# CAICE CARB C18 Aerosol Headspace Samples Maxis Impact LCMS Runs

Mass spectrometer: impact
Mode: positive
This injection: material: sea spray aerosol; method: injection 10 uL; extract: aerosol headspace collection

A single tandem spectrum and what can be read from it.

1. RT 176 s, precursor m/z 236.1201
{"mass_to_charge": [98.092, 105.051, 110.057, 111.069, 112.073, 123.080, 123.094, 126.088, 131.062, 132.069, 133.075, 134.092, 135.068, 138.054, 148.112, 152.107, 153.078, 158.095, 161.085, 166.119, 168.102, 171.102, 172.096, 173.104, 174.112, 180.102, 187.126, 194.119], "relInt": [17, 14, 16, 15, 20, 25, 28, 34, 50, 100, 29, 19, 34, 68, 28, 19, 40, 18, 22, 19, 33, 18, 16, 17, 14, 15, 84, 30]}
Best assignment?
Formula: undetermined. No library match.
